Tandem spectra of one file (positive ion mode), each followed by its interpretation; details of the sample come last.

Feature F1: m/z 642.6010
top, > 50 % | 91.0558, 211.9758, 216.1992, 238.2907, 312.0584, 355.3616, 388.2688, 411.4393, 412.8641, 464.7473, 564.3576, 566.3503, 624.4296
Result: Best ion formula, uncertain: C39H80NO5+. RT 1504 s.

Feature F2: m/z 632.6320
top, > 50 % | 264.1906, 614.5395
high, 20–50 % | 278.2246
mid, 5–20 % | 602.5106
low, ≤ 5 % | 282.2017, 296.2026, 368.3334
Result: Composition C42H82NO2+; not identified further. This scan alone may not settle the call. Some main peaks are unassigned, so the spectrum may be mixed. RT 1507 s.

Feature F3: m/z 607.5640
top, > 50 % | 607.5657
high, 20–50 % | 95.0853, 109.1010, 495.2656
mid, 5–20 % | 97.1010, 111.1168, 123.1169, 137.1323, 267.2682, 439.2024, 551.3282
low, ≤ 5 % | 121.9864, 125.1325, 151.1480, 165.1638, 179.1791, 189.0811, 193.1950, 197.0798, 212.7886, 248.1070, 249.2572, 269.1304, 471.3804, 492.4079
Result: Likely formula C39H76O5 ([M+H-H2O]+, ion C39H75O4+). (p = 0.76). RT 1508 s.
Assigned peaks: 95.0853: C7H11+; 97.1010: C7H13+; 109.1010: C8H13+; 111.1168: C8H15+; 123.1169: C9H15+; 125.1325: C9H17+; 137.1323: C10H17+; 151.1480: C11H19+; 249.2572: C18H33+; 267.2682: C18H35O+; 607.5657: precursor

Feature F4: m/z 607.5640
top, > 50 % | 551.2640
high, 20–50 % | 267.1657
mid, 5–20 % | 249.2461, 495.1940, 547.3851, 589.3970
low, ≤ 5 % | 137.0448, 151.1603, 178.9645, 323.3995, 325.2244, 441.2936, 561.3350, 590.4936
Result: Best ion formula, uncertain: C39H75O4+. This scan alone may not settle the call. Some main peaks are unassigned, so the spectrum may be mixed. RT 1508 s.

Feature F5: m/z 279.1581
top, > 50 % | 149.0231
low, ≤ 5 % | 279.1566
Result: Likely formula C16H22O4 ([M+H]+, ion C16H23O4+). (p = 0.82). RT 1509 s.
Structure candidates for C16H22O4 [M+H]+, most likely first: 0.27 Dibutyl phthalate, CCCCOC(=O)c1ccccc1C(=O)OCCCC; 0.07 Diisobutyl phthalate, CC(C)COC(=O)c1ccccc1C(=O)OCC(C)C; 0.06 Octyl hydrogen phthalate, CCCCCCCCOC(=O)c1ccccc1C(=O)O; 0.60 none of these
Assigned peaks: 149.0231: C8H5O3+; 279.1566: precursor

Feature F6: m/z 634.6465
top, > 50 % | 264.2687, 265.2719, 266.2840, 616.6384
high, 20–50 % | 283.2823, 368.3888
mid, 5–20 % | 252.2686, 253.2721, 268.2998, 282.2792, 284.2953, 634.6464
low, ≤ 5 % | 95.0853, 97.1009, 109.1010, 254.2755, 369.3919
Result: Best ion formula, uncertain: C42H84NO2+. This scan alone may not settle the call. (p = 0.78). RT 1512 s.
Structure candidates for C42H83NO2 [M+H]+, most likely first: 0.25 N-[(E,2S,3R)-3-hydroxyoctadec-4-en-2-yl]tetracosanamide, CCCCCCCCCCCCCC=CC(O)C(C)NC(=O)CCCCCCCCCCCCCCCCCCCCCCC; 0.75 none of these
Assigned peaks: 252.2686: C17H34N+; 264.2687: C18H34N+; 266.2840: C18H36N+; 268.2998: C18H38N+; 282.2792: C18H36NO+; 284.2953: C18H38NO+; 368.3888: C24H50NO+; 616.6384: C42H82NO+ (H2O lost); 634.6464: precursor

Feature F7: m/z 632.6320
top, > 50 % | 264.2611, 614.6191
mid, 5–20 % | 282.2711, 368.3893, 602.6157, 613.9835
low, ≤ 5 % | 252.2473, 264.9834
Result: Composition C42H82NO2+; not identified further. This scan alone may not settle the call. RT 1516 s.

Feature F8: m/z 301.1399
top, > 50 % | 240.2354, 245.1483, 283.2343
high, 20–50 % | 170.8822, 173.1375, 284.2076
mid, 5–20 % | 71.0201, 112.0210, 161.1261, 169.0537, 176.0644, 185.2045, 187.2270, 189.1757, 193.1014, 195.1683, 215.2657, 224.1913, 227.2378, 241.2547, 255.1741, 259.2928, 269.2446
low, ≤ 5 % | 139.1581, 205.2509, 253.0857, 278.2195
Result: Best ion formula, uncertain: C16H22NaO4+. This scan alone may not settle the call. RT 1519 s.

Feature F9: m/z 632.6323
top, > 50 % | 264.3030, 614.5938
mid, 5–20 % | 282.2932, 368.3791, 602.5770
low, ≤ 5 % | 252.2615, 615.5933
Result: Best ion formula, uncertain: C42H82NO2+. This scan alone may not settle the call. RT 1527 s.

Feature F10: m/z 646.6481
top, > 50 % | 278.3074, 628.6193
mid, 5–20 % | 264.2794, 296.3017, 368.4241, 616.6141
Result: Composition C43H84NO2+; not identified further. This scan alone may not settle the call. RT 1530 s.

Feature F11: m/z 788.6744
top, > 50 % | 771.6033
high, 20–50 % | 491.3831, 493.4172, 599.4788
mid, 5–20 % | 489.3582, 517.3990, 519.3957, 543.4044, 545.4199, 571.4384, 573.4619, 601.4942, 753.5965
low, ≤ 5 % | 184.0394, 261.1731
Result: Composition C49H90NO6+; not identified further. This scan alone may not settle the call. Some main peaks are unassigned, so the spectrum may be mixed. RT 1532 s.

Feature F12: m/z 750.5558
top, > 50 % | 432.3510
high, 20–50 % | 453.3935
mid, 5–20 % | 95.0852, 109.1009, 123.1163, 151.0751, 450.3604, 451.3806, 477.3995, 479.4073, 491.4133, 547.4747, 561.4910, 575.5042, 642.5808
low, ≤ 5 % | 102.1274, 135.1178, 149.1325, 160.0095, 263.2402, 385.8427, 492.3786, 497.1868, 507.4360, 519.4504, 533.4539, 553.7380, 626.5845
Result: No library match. No confident formula. Small ions: 123.1163 C9H15+, 109.1009 C8H13+, 95.0852 C7H11+. RT 1533 s.

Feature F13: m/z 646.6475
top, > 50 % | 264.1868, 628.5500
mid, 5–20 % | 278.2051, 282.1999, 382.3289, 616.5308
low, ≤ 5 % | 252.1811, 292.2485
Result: Composition C43H84NO2+; not identified further. This scan alone may not settle the call. Some main peaks are unassigned, so the spectrum may be mixed. RT 1539 s.

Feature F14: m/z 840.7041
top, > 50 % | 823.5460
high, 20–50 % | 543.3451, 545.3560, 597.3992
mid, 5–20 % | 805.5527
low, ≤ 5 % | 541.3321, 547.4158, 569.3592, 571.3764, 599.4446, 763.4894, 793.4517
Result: Composition C53H94NO6+; not identified further. This scan alone may not settle the call. Some main peaks are unassigned, so the spectrum may be mixed. RT 1540 s.

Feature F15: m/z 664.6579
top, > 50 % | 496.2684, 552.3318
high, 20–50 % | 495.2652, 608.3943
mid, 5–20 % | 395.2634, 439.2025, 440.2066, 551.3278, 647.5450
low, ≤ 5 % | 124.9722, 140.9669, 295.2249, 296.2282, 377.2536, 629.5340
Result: Best ion formula, uncertain: C43H86NO3+. Some main peaks are unassigned, so the spectrum may be mixed. RT 1540 s.

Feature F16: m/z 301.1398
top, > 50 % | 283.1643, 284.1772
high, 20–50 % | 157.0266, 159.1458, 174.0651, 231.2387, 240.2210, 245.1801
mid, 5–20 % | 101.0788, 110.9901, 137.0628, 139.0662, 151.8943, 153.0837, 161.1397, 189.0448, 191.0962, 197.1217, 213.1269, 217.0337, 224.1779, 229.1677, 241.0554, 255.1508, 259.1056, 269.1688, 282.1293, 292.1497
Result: Best ion formula, uncertain: C16H22NaO4+. This scan alone may not settle the call. RT 1547 s.

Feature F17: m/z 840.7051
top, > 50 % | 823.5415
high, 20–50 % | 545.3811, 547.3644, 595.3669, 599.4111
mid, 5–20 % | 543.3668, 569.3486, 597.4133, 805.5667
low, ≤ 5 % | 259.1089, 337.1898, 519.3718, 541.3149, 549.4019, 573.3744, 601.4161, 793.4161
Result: Best ion formula, uncertain: C53H94NO6+. Some main peaks are unassigned, so the spectrum may be mixed. RT 1549 s.

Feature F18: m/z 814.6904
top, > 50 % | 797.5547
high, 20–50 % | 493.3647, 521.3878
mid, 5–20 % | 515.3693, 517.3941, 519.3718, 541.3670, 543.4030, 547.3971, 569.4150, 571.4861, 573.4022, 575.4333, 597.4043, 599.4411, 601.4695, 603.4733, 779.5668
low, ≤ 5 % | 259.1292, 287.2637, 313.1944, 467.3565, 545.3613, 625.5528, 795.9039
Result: Best ion formula, uncertain: C51H92NO6+. Some main peaks are unassigned, so the spectrum may be mixed. RT 1551 s.

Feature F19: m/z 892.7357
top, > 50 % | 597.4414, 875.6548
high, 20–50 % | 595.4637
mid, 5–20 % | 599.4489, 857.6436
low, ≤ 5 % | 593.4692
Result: Best ion formula, uncertain: C57H98NO6+. Some main peaks are unassigned, so the spectrum may be mixed. RT 1552 s.

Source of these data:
Sample origin: Homo sapiens
Acquired on: LTQ Velos ETD
Clinical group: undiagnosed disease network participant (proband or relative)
Material: blood plasma
Method: LC-MS/MS lipidomics positive mode
Data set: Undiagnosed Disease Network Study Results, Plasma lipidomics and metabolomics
